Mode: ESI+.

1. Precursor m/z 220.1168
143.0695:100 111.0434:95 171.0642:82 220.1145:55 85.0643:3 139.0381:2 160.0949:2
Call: Fragments with one fitting formula: 143.0695 C7H11O3+. RT = 251 s

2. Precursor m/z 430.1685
395.1301:100 377.1181:66 349.1262:58[C18H21O7+ loss of CH7NO3] 413.1420:47[C19H25O10+ loss of NH3] 367.1383:42 335.1103:42[C17H19O7+ loss of C2H9NO3] 317.1005:37[C17H17O6+] 430.1729:36[precursor] 363.1054:30[C18H19O8+ loss of CH9NO2] 377.1623:29 331.1157:28[C18H19O6+ loss of CH9NO4] 381.1136:28 289.1054:26[C16H17O5+] 303.1208:22[C17H19O5+] 271.0947:18[C16H15O4+] 275.0897:18 353.1199:18 261.1098:17[C15H17O4+] 215.1061:16[C14H15O2+] 201.0898:16[C13H13O2+] 345.0941:16[C18H17O7+ loss of CH11NO3] 395.1680:15 359.1467:15 299.0893:15[C17H15O5+] 345.1316:15 86.0960:15 307.1162:15[C16H19O6+] 303.0847:15[C16H15O6+] 359.1098:14[C19H19O7+ loss of H9NO3] 205.0847:14[C12H13O3+] 99.0435:14[C5H7O2+] 321.0952:13[C16H17O7+] 275.1248:13 285.1104:13[C17H17O4+] 257.1150:13[C16H17O3+] 299.1251:13
Call: C19H28NO10+; most likely C19H24O10 as [M+NH4]+. No structure assigned. RT = 238 s

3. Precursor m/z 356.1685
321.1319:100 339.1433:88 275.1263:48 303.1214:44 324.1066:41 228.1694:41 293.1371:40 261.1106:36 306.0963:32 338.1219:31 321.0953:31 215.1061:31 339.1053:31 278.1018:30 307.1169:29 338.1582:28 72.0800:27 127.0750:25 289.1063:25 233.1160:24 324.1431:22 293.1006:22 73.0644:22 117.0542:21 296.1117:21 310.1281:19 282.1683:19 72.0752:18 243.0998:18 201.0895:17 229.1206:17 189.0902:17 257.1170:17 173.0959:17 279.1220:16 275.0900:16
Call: Neutral losses: H2O to 338.1582, CH4O to 324.1431, H2O + NH3 to 321.1319, C2H2O3 to 282.1683. Fragments with one fitting formula: 127.0750 C7H11O2+, 117.0542 C5H9O3+, 73.0644 C4H9O+, 72.0800 C4H10N+. RT = 257 s

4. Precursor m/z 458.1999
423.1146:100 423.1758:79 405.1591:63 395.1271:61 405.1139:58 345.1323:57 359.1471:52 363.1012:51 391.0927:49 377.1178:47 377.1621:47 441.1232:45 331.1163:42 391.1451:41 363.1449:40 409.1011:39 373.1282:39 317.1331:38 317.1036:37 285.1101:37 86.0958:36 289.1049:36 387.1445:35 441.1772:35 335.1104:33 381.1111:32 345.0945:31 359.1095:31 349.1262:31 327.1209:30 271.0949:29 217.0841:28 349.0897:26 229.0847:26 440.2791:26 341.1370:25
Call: Composition C21H32NO10+; not identified further. This scan alone may not settle the call. RT = 257 s

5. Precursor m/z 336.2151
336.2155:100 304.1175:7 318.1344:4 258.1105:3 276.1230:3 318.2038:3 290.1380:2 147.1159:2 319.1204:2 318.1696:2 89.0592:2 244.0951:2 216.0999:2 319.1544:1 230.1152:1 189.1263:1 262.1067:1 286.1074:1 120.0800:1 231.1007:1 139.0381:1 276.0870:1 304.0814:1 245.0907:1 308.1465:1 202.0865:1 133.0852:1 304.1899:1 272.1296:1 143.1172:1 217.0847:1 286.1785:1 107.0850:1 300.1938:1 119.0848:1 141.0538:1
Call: Likely metal adduct ion. RT = 266 s

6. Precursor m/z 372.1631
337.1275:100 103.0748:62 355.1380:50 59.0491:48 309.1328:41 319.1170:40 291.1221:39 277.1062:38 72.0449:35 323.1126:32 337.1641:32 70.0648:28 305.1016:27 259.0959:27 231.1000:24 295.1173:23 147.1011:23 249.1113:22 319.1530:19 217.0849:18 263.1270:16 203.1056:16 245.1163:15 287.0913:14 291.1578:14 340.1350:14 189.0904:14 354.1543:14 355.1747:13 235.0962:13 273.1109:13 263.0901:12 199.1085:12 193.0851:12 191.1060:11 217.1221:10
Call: Composition C17H26NO8+; not identified further. RT = 269 s

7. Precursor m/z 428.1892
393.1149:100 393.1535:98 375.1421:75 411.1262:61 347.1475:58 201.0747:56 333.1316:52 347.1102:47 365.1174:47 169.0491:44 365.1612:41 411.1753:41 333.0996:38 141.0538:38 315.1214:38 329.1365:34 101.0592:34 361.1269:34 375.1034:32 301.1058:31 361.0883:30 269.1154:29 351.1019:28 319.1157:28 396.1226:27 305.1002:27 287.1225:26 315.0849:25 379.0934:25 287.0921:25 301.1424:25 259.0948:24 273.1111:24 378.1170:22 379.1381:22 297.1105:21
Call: Fragments with one fitting formula: 141.0538 C7H9O3+, 101.0592 C5H9O2+. RT = 246 s

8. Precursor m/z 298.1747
298.1745:100[precursor] 280.1633:18[C14H22N3O3+ loss of H2O] 184.1073:11[C8H14N3O2+] 266.1005:7 266.1472:6 280.1161:6 170.0917:5[C7H12N3O2+] 238.1028:5 248.1391:5 281.1369:4 224.1634:4[C13H22NO2+ loss of CH2N2O2] 220.0949:4[C12H14NO3+ loss of C2H10N2O] 263.1255:4 281.1003:4 98.0959:3[C6H12N+] 254.1497:3 196.0948:2[C10H14NO3+] 252.1217:2[C13H18NO4+ loss of CH6N2] 137.0588:2[C8H9O2+] 248.0909:2 178.0842:2 224.0898:2[C11H14NO4+ loss of C3H10N2] 60.0555:2 263.0906:2 109.0641:2[C7H9O+] 180.1737:2[C12H22N+] 111.0800:2[C7H11O+] 206.0786:2 221.0806:2 235.0945:2 110.0706:2[C5H8N3+] 169.0850:2[C9H13O3+] 177.0904:2[C11H13O2+] 234.1126:2 245.1153:2 280.1906:2
Call: Best ion formula, uncertain: C14H24N3O4+. RT = 236 s

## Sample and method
Source given for the study: environmental samples
Sample metadata: material: algae extract 5% in marine DOM; method: laboratory 30; extract: PPL solid-phase extraction
Project: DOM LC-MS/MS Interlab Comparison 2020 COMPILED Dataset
